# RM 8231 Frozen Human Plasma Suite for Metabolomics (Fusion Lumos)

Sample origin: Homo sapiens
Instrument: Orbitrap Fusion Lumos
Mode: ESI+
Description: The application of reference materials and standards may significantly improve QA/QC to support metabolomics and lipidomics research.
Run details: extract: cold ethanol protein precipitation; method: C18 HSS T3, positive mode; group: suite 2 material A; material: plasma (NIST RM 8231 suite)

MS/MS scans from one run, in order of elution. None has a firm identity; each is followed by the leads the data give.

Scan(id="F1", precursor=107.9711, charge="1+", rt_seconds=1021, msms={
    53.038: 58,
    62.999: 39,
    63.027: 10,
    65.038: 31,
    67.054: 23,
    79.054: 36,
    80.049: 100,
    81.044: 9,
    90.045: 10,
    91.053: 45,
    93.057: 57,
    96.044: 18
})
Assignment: No confident match or formula.

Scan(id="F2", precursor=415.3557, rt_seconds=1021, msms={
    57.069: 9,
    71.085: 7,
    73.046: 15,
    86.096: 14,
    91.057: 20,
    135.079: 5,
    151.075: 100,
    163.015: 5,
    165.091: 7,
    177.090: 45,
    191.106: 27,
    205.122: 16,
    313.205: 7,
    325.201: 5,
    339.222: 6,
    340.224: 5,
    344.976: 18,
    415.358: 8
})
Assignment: By mass alone: 151.075 C9H11O2+, 135.079 C9H11O+, 86.096 C5H12N+, 71.085 C5H11+, 57.069 C4H9+.

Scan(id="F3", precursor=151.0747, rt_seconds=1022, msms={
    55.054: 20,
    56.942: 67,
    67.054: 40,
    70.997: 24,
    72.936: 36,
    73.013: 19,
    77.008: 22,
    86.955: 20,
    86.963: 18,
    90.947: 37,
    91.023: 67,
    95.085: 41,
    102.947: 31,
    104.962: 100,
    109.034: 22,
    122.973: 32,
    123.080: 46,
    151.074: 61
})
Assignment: The ion is C9H11O2+. Some main peaks are unassigned, so the spectrum may be mixed.

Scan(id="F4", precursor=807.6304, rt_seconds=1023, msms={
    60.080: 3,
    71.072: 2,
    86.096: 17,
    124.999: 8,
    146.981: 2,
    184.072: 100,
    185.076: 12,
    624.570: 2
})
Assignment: Best ion formula, uncertain: C45H89N2NaO6P+. Estimated probability 0.77.
Annotated peaks: 86.096: C5H12N+

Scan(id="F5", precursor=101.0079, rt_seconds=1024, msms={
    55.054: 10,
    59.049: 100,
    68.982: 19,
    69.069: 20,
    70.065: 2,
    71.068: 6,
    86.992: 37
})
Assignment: Reads as magnesium adduct ion (MgC2H5O3+). A better scan would help confirm this. Estimated probability 0.95.

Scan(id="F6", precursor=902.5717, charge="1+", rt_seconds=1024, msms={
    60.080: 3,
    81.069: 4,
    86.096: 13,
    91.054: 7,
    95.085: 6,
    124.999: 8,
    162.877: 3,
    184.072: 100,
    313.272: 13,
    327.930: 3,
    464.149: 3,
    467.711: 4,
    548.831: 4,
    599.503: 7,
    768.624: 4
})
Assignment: By mass alone: 95.085 C7H11+, 91.054 C7H7+, 86.096 C5H12N+.

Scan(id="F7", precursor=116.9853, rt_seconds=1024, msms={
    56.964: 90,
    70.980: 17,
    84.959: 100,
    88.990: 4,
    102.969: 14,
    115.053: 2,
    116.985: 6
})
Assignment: Reads as inorganic or metal-containing ion. Estimated probability 0.80.

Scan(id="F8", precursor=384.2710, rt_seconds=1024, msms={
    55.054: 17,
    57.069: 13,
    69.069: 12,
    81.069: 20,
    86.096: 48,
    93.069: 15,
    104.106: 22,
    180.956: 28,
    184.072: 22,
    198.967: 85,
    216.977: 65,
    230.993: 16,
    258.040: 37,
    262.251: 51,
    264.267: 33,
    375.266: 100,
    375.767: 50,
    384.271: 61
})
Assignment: By mass alone: 104.106 C5H14NO+, 93.069 C7H9+, 86.096 C5H12N+, 81.069 C6H9+, 69.069 C5H9+, 57.069 C4H9+, 55.054 C4H7+. Commonly read as 104.106 (choline), though other structures fit.

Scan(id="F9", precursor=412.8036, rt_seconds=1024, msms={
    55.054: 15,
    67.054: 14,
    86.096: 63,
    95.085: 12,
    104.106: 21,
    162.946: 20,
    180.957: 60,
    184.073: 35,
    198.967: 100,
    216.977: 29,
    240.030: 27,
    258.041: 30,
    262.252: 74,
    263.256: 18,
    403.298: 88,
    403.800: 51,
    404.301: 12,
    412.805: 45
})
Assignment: By mass alone: 104.106 C5H14NO+, 95.085 C7H11+, 86.096 C5H12N+, 67.054 C5H7+, 55.054 C4H7+. Commonly read as 104.106 (choline), though other structures fit.

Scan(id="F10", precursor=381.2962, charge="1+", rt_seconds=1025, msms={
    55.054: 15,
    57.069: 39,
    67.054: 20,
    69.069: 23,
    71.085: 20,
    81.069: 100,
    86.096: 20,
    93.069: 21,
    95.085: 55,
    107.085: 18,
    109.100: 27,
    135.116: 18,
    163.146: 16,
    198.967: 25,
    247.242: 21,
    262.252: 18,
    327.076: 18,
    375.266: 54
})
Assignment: By mass alone: 135.116 C10H15+, 109.100 C8H13+, 107.085 C8H11+, 95.085 C7H11+, 93.069 C7H9+, 86.096 C5H12N+, 81.069 C6H9+, 71.085 C5H11+, 69.069 C5H9+, 67.054 C5H7+, 57.069 C4H9+, 55.054 C4H7+.

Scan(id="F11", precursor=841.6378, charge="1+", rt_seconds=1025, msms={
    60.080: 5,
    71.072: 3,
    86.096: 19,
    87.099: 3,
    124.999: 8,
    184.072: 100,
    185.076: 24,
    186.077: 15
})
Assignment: By mass alone: 86.096 C5H12N+, 60.080 C3H10N+.

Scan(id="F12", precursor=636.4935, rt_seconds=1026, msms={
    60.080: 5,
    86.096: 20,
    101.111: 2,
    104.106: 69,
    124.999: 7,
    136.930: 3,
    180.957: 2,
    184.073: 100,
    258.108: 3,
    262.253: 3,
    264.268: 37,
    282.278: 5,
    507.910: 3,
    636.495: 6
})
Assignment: Tentatively the lipid LPC 26:0 (C34H70NO7P, [M+H]+). Estimated probability 0.56.
Annotated peaks: 636.495: precursor; 282.278: C18H36NO+; 184.073: C5H15NO4P+; 124.999: C2H6O4P+; 104.106: C5H14NO+; 86.096: C5H12N+; 60.080: C3H10N+

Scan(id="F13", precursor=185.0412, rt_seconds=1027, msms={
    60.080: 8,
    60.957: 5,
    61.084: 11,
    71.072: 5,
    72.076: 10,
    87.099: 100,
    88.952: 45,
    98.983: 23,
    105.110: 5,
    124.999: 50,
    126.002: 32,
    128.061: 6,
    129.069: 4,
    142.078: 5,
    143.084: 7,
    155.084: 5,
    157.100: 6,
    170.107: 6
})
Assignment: Unknown.

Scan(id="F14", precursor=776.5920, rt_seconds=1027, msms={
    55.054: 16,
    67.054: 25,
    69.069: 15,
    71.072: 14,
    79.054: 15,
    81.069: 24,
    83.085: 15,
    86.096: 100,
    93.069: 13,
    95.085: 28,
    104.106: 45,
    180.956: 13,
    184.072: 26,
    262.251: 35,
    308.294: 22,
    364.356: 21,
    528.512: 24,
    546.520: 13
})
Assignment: Best ion formula, uncertain: C46H83NO6P+. Another ion of the same compound would help confirm this. Estimated probability 0.69.
Annotated peaks: 546.520: C36H68NO2+; 528.512: C36H66NO+; 262.251: C18H32N+; 184.072: C5H15NO4P+; 104.106: C5H14NO+; 95.085: C7H11+; 93.069: C7H9+; 86.096: C5H12N+; 83.085: C6H11+; 81.069: C6H9+; 79.054: C6H7+; 69.069: C5H9+; 67.054: C5H7+; 55.054: C4H7+

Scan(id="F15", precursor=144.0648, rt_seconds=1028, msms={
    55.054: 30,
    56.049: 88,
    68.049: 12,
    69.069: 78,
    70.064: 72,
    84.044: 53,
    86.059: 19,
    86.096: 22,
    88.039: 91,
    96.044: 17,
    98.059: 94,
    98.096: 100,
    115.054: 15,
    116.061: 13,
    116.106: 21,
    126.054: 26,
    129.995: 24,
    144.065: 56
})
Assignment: Mass differences fit H2O to 126.054, CH2O2 to 98.059, C2H4O2 to 84.044, C2H2O3 to 70.064. By mass alone: 126.054 C6H8NO2+, 98.059 C5H8NO+, 96.044 C5H6NO+, 88.039 C3H6NO2+, 86.059 C4H8NO+, 84.044 C4H6NO+, 70.064 C4H8N+, 69.069 C5H9+, 68.049 C4H6N+, 56.049 C3H6N+, 55.054 C4H7+. Commonly read as 84.044 (glutamate or glutamine fragment), 70.064 (proline immonium), though other structures fit.
